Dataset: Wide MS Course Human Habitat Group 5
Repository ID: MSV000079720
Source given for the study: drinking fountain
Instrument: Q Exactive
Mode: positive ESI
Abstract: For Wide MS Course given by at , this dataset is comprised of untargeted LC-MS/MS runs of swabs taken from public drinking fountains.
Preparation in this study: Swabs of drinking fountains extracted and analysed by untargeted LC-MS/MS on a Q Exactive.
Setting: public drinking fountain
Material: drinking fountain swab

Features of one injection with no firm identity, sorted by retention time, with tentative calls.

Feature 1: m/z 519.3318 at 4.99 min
(519.3325,100%) "C30H47O7+ precursor"
(227.1270,7%) "C12H19O4+"
(149.0959,6%) "C10H13O+"
(125.0961,13%)
(123.0806,6%)
(121.1014,6%)
(111.0807,6%) "C7H11O+"
(109.1014,10%) "C8H13+"
(109.0651,7%) "C7H9O+"
(107.0858,11%) "C8H11+"
(97.1016,6%) "C7H13+"
(95.0860,9%) "C7H11+"
(93.0703,9%) "C7H9+"
(81.0704,9%) "C6H9+"
Identity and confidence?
The ion is C30H47O7+. A better scan would help confirm this. Estimated probability 0.92.
Possible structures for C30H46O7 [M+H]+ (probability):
- Cucurbitacin F, CC(C)(O)C=CC(=O)C(C)(O)C1C(O)CC2(C)C3CC=C4C(CC(O)C(O)C4(C)C)C3(C)C(=O)CC12C (22%)
- Saponaceolide A, C=C1CCC(CCC2CCC3(OC2)OC2(O)CCC3(C)OC2(C)C)C(C)(C)C1CC=C1C(=O)OCC1O (4%)
- none of these (74%)

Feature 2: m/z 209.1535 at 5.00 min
(209.1535,100%) "C13H21O2+ precursor"
(153.0909,9%) "C9H13O2+ loss of C4H8"
(151.1117,7%) "C10H15O+ loss of C3H6O"
(149.0597,23%)
(133.1012,7%) "C10H13+ loss of C3H8O2"
(123.0806,8%)
(121.1012,6%)
(109.1014,7%) "C8H13+ loss of C5H8O2"
(107.0858,7%) "C8H11+ loss of C5H10O2"
(105.0338,14%) "C7H5O+ loss of C6H16O"
(99.0444,10%) "C5H7O2+ loss of C8H14"
(95.0859,9%) "C7H11+ loss of C6H10O2"
(93.0703,7%) "C7H9+ loss of C6H12O2"
(81.0704,6%) "C6H9+ loss of C7H12O2"
Identity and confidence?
Ion C13H21O2+, likely [M+H]+ of C13H20O2; structure open. Estimated probability 0.89.

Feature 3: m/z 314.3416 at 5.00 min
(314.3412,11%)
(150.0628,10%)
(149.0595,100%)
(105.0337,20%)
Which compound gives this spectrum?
Best ion formula, uncertain: C20H44NO+. A better scan would help confirm this. Much of the strong signal is not assigned to this ion.

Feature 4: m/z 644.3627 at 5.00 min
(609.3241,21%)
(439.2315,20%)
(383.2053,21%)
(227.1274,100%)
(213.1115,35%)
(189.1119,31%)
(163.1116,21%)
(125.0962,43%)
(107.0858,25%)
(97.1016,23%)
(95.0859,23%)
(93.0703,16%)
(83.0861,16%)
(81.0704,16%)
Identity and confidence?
Formula candidates: C32H54NO12+ (score 0.65, explains 91%). The first would be C32H50O12 as [M+NH4]+. If C32H54NO12+: assigned ions: 439.2315 C23H35O8+, 383.2053 C20H31O7+, 227.1274 C12H19O4+, 213.1115 C11H17O4+, 189.1119 C9H17O4+, 163.1116 C11H15O+, 107.0858 C8H11+, 97.1016 C7H13+, 95.0859 C7H11+, 93.0703 C7H9+, 83.0861 C6H11+, 81.0704 C6H9+.

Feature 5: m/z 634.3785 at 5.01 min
(599.3410,28%) "C31H51O11+ loss of H2O + NH3"
(581.3304,25%) "C31H49O10+ loss of 2 H2O + NH3"
(429.2479,50%) "C22H37O8+"
(415.2324,31%) "C21H35O8+"
(411.2375,50%) "C22H35O7+"
(241.1431,41%) "C13H21O4+"
(227.1274,100%) "C12H19O4+"
(203.1273,26%) "C10H19O4+"
(189.1120,67%) "C9H17O4+"
(153.0909,25%) "C9H13O2+"
(139.1117,25%) "C9H15O+"
(125.0962,68%)
(107.0858,27%) "C8H11+"
(97.1016,43%) "C7H13+"
Identity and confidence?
Best ion formula, uncertain: C31H56NO12+.

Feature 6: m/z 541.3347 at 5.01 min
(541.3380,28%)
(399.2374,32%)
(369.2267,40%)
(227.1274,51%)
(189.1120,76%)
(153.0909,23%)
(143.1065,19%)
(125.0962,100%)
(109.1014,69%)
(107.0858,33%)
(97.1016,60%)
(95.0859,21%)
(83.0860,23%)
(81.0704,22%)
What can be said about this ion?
Formula candidates: C29H49O9+ (score 0.51, explains 100%); C27H50NaO9+ (score 0.13, explains 100%). If C29H49O9+: fragments: 399.2374 C21H35O7+, 369.2267 C20H33O6+, 227.1274 C12H19O4+, 189.1120 C9H17O4+, 153.0909 C9H13O2+, 143.1065 C8H15O2+, 109.1014 C8H13+, 107.0858 C8H11+, 97.1016 C7H13+, 95.0859 C7H11+, 83.0860 C6H11+, 81.0704 C6H9+.

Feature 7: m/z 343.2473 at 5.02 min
(343.2478,72%) "C19H35O5+ precursor"
(240.2318,18%)
(150.0629,18%)
(149.0596,100%) "C9H9O2+ loss of C10H26O3"
(127.1118,66%) "C8H15O+"
(125.0961,68%)
(109.1014,46%) "C8H13+"
(107.0858,40%) "C8H11+"
(105.0338,96%) "C7H5O+"
(97.1015,76%) "C7H13+"
(95.0859,32%) "C7H11+"
(83.0860,30%) "C6H11+"
(81.0704,30%) "C6H9+"
(79.0548,28%) "C6H7+"
Which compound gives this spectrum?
Ion C19H35O5+, likely [M+H]+ of C19H34O5; structure open. Estimated probability 0.77.

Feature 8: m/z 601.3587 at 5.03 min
(397.2196,25%)
(253.1430,24%) "C14H21O4+"
(227.1275,100%) "C12H19O4+"
(189.1120,67%) "C9H17O4+"
(153.0909,23%) "C9H13O2+"
(151.1116,26%) "C10H15O+"
(133.1000,34%)
(125.0962,74%)
(123.0806,26%)
(109.1002,29%)
(107.0858,32%) "C8H11+"
(97.1003,45%) "C7H13+"
(95.0847,20%) "C7H11+"
(89.0589,33%) "C4H9O2+"
Best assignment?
Best ion formula, uncertain: C31H53O11+. Another ion of the same compound would help confirm this. Estimated probability 0.68.

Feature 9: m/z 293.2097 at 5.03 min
(293.2105,100%) "C18H29O3+ precursor"
(277.2203,72%)
(151.1117,71%) "C10H15O+ loss of C8H14O2"
(133.1012,35%) "C10H13+ loss of C8H16O3"
(125.0962,42%)
(121.1014,40%)
(119.0857,39%) "C9H11+ loss of C9H18O3"
(109.1015,47%) "C8H13+ loss of C10H16O3"
(107.0859,50%) "C8H11+ loss of C10H18O3"
(99.0808,41%) "C6H11O+ loss of C12H18O2"
(95.0859,66%) "C7H11+ loss of C11H18O3"
(95.0496,43%) "C6H7O+ loss of C12H22O2"
(93.0703,53%) "C7H9+"
(81.0704,66%) "C6H9+"
Identity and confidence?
The ion is C18H29O3+. Likely class: Fatty Acyls. Estimated probability 1.00.

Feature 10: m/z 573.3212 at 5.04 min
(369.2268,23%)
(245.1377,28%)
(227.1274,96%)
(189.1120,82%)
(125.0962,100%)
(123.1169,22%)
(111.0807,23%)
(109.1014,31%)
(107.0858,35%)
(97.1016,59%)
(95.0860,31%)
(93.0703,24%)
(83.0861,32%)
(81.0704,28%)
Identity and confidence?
Formula candidates: C36H45O6+ (score 0.83, explains 96%). If C36H45O6+: fragments: 369.2268 C20H33O6+, 245.1377 C12H21O5+, 227.1274 C12H19O4+, 189.1120 C9H17O4+, 123.1169 C9H15+, 111.0807 C7H11O+, 109.1014 C8H13+, 107.0858 C8H11+, 97.1016 C7H13+, 95.0860 C7H11+, 93.0703 C7H9+, 83.0861 C6H11+, 81.0704 C6H9+.

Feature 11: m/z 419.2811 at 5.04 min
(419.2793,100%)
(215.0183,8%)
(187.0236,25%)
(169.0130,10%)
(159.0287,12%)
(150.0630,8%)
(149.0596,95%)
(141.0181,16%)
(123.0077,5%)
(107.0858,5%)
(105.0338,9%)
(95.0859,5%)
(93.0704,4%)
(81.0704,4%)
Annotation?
Formula candidates: C22H43O5S+ (score 0.11, explains 75%).

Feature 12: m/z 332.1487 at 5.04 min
(150.0628,12%)
(149.0595,100%) "C9H9O2+ (*CCOC(=O)c1ccccc1)"
(105.0337,11%) "C7H5O+ benzoyl"
What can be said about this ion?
Likely Diethylene glycol dibenzoate, O=C(OCCOCCOC(=O)c1ccccc1)c1ccccc1 (C18H18O5, [M+NH4]+). Likely class: Benzene and substituted derivatives. Estimated probability 0.86.
Possible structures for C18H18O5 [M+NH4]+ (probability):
- Diethylene glycol dibenzoate, O=C(OCCOCCOC(=O)c1ccccc1)c1ccccc1 (86%)
- none of these (14%)

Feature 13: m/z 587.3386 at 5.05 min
(569.3307,19%) "C30H49O10+ loss of H2O"
(415.2324,20%) "C21H35O8+ loss of C9H16O3"
(399.2375,44%) "C21H35O7+ loss of C9H16O4"
(397.2217,25%) "C21H33O7+ loss of C9H18O4"
(228.1308,15%)
(227.1275,100%) "C12H19O4+"
(189.1120,71%) "C9H17O4+"
(171.1015,16%) "C9H15O3+"
(153.0909,12%) "C9H13O2+"
(125.0962,75%)
(109.1014,34%) "C8H13+"
(107.0858,20%) "C8H11+"
(97.1016,49%) "C7H13+"
(83.0861,17%) "C6H11+"
Best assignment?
Best ion formula, uncertain: C30H51O11+.

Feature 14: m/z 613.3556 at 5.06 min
(453.2483,15%) "C24H37O8+ loss of C8H16O3"
(387.2371,18%) "C20H35O7+"
(369.2267,28%) "C20H33O6+"
(227.1276,100%) "C12H19O4+"
(189.1121,40%) "C9H17O4+"
(163.1117,36%) "C11H15O+"
(135.1168,23%) "C10H15+"
(125.0963,60%)
(109.1015,19%) "C8H13+"
(107.0859,27%) "C8H11+"
(97.1016,32%) "C7H13+"
(95.0860,26%) "C7H11+"
(93.0704,18%) "C7H9+"
(81.0705,19%) "C6H9+"
What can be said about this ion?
Ion C32H53O11+, likely [M+H]+ of C32H52O11; structure open. A better scan would help confirm this. Estimated probability 0.70.

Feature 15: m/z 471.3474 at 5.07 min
(471.3484,75%) "C30H47O4+ precursor"
(454.3410,44%)
(453.3368,100%) "C30H45O3+ loss of H2O"
(155.1429,53%) "C10H19O+"
(137.1324,47%) "C10H17+"
(133.0873,44%)
(125.0962,31%)
(121.1013,41%)
(109.1015,58%) "C8H13+"
(107.0858,66%) "C8H11+"
(95.0859,62%) "C7H11+"
(93.0703,42%) "C7H9+"
(89.0602,77%)
(81.0704,47%) "C6H9+"
Identity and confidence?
Ion C30H47O4+, likely [M+H]+ of C30H46O4; structure open. Estimated probability 0.90.

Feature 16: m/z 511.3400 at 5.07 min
(511.3394,100%) "C30H48NaO5+ precursor"
(467.2607,12%)
(133.1010,4%) "C10H13+"
(127.1118,5%) "C8H15O+"
(125.0961,9%)
(123.0806,4%)
(121.1013,4%)
(109.1015,8%) "C8H13+"
(107.0858,7%) "C8H11+"
(99.0444,4%) "C5H7O2+"
(97.0652,4%) "C6H9O+"
(95.0859,8%) "C7H11+"
(93.0703,5%) "C7H9+"
(81.0704,5%) "C6H9+"
Best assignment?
Best ion formula, uncertain: C30H48NaO5+. Estimated probability 0.62.

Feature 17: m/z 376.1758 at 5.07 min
(337.1042,57%)
(150.0630,11%)
(149.0596,100%) "C9H9O2+ (*CCOC(=O)c1ccccc1)"
(105.0338,11%) "C7H5O+ benzoyl"
Annotation?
Likely Triethylene glycol dibenzoate, O=C(OCCOCCOCCOC(=O)c1ccccc1)c1ccccc1 (C20H22O6, [M+NH4]+). Likely class: Benzene and substituted derivatives. Estimated probability 0.90.
Possible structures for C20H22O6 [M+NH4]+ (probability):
- Triethylene glycol dibenzoate, O=C(OCCOCCOCCOC(=O)c1ccccc1)c1ccccc1 (90%)
- none of these (10%)

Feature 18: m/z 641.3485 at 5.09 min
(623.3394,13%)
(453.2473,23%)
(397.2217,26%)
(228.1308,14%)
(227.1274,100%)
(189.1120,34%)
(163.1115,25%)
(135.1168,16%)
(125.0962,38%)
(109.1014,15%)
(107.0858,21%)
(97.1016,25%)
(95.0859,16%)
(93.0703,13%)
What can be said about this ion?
Formula candidates: C31H54NaO12+ (score 0.11, explains 96%). Precursor loses H2O to 623.3394. By mass alone: 163.1115 C11H15O+, 135.1168 C10H15+, 109.1014 C8H13+, 107.0858 C8H11+, 97.1016 C7H13+, 95.0859 C7H11+, 93.0703 C7H9+.

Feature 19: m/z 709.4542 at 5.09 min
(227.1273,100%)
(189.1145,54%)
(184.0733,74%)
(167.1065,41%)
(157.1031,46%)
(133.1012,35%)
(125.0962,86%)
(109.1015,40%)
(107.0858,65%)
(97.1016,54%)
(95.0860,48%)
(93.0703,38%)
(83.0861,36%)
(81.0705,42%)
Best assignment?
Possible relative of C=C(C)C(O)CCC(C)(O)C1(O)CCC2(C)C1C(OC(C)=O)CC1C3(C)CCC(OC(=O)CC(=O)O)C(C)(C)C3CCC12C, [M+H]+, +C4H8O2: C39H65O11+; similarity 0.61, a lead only. Formula candidates: C38H66N2O8P+ (score 0.11, explains 95%); C39H65O11+ (score 0.09, explains 89%). By mass alone: 133.1012 C10H13+, 109.1015 C8H13+, 107.0858 C8H11+, 97.1016 C7H13+, 95.0860 C7H11+, 93.0703 C7H9+, 83.0861 C6H11+, 81.0705 C6H9+.

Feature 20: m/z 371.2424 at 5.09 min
(371.2423,100%) "C20H35O6+ precursor"
(268.2631,17%)
(227.1274,27%) "C12H19O4+ loss of C8H16O2"
(189.1120,75%) "C9H17O4+ loss of C11H18O2"
(171.1015,12%) "C9H15O3+"
(127.1118,58%) "C8H15O+"
(125.0962,97%)
(111.0807,10%) "C7H11O+"
(109.1014,27%) "C8H13+"
(107.0858,24%) "C8H11+"
(97.1016,76%) "C7H13+"
(93.0703,18%) "C7H9+"
(83.0861,28%) "C6H11+"
(81.0704,15%) "C6H9+"
Which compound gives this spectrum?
Ion C20H35O6+, likely [M+H]+ of C20H34O6; structure open. Estimated probability 0.82.

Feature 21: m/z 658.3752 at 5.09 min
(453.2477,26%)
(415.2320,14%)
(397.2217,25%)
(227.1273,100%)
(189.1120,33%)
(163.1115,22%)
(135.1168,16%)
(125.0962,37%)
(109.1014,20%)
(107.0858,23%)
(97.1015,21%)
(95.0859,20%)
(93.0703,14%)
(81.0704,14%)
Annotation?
By mass alone: 135.1168 C10H15+, 109.1014 C8H13+, 107.0858 C8H11+, 97.1015 C7H13+, 95.0859 C7H11+, 93.0703 C7H9+, 81.0704 C6H9+.

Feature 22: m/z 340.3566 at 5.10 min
(340.3570,100%) "C22H46NO+ precursor"
(302.2850,5%)
(210.2214,2%) "C14H28N+ loss of C8H18O"
(200.2007,4%) "C12H26NO+ loss of C10H20"
(186.2215,3%) "C12H28N+ loss of C10H18O"
(149.0595,2%)
(109.1014,2%) "C8H13+"
(107.0858,2%) "C8H11+"
(105.0338,2%)
(99.0807,2%) "C6H11O+"
(95.0859,5%) "C7H11+"
(91.0546,5%)
(83.0860,2%) "C6H11+"
(81.0704,3%) "C6H9+"
What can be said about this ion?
Ion C22H46NO+, likely [M]+ of C22H46NO; structure open. A better scan would help confirm this. Estimated probability 0.77.
Possible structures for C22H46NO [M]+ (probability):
- CCCCCCCCCC[N+](C)(C)CCCCCCCCC(C)=O (in silico) (16%)
- none of these (84%)

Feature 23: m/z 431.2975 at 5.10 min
(431.2973,100%) "C21H44NaO7+ precursor"
(294.2784,7%)
(147.1169,5%) "C11H15+"
(135.0804,6%)
(133.1012,6%) "C10H13+"
(125.0962,8%)
(121.1013,8%)
(119.0856,11%) "C9H11+"
(109.1015,9%) "C8H13+"
(107.0858,10%) "C8H11+"
(99.0444,6%) "C5H7O2+"
(95.0859,11%) "C7H11+"
(93.0703,10%) "C7H9+"
(81.0705,9%) "C6H9+"
Which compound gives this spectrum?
Ion C21H44NaO7+, likely [M+Na]+ of C21H44O7; structure open. Another ion of the same compound would help confirm this. Estimated probability 0.72.

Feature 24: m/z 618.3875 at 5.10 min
(585.3260,13%)
(583.3478,19%) "C31H51O10+ loss of H2O + NH3"
(415.2317,37%) "C21H35O8+"
(413.2541,29%) "C22H37O7+"
(397.2216,36%) "C21H33O7+"
(227.1275,100%) "C12H19O4+"
(189.1120,49%) "C9H17O4+"
(153.0909,13%) "C9H13O2+"
(125.0962,52%)
(123.1169,13%) "C9H15+"
(107.0858,19%) "C8H11+"
(97.1016,31%) "C7H13+"
(83.0851,12%) "C6H11+"
(81.0694,14%) "C6H9+"
Annotation?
Best ion formula, uncertain: C31H56NO11+.

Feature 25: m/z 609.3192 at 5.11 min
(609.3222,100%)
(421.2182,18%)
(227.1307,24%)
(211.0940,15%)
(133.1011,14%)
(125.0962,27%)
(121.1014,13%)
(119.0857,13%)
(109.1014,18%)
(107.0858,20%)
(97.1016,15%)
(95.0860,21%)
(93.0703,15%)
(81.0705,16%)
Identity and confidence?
By mass alone: 133.1011 C10H13+, 119.0857 C9H11+, 109.1014 C8H13+, 107.0858 C8H11+, 97.1016 C7H13+, 95.0860 C7H11+, 93.0703 C7H9+, 81.0705 C6H9+.

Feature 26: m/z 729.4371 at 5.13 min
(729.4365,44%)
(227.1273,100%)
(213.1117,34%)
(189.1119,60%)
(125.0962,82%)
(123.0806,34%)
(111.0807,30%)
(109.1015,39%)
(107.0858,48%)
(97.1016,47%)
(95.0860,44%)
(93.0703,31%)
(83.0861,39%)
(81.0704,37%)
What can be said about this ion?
Formula candidates: C45H61O8+ (score 0.17, explains 100%). By mass alone: 111.0807 C7H11O+, 109.1015 C8H13+, 107.0858 C8H11+, 97.1016 C7H13+, 95.0860 C7H11+, 93.0703 C7H9+, 83.0861 C6H11+, 81.0704 C6H9+.

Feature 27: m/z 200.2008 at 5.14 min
(200.2007,100%) "C12H26NO+ precursor"
(159.1168,1%)
(145.1028,1%)
(130.1226,1%) "C7H16NO+ loss of C5H10"
(127.1116,1%) "C8H15O+ loss of C4H11N"
(116.1073,3%) "C6H14NO+ loss of C6H12"
(109.1015,1%) "C8H13+ loss of C4H13NO"
(102.0916,7%) "C5H12NO+ loss of C7H14"
(100.0762,1%) "C5H10NO+ loss of C7H16"
(97.1015,1%) "C7H13+ loss of C5H13NO"
(95.0859,2%) "C7H11+ loss of C5H15NO"
(88.0762,13%) "C4H10NO+ loss of C8H16"
(83.0859,1%) "C6H11+ loss of C6H15NO"
(81.0705,1%) "C6H9+ loss of C6H17NO"
What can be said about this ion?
[M+H]+ of C12H25NO; probably Dodecanamide, CCCCCCCCCCCC(N)=O or a near isomer. Estimated probability 0.74.
Possible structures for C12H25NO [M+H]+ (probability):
- Dodecanamide, CCCCCCCCCCCC(N)=O (74%)
- none of these (26%)

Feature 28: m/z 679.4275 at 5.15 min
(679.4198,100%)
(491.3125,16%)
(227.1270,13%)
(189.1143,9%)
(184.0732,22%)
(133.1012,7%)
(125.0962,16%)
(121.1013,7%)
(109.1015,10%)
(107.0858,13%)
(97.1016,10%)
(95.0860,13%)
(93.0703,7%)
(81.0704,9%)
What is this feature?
Formula candidates: C35H59N4O9+ (score 0.08, explains 100%). By mass alone: 133.1012 C10H13+, 109.1015 C8H13+, 107.0858 C8H11+, 97.1016 C7H13+, 95.0860 C7H11+, 93.0703 C7H9+, 81.0704 C6H9+.

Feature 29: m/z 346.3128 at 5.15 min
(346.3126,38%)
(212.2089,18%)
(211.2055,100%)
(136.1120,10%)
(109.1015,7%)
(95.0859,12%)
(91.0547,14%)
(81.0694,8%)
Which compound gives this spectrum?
By mass alone: 136.1120 C9H14N+, 109.1015 C8H13+, 95.0859 C7H11+, 91.0547 C7H7+, 81.0694 C6H9+.
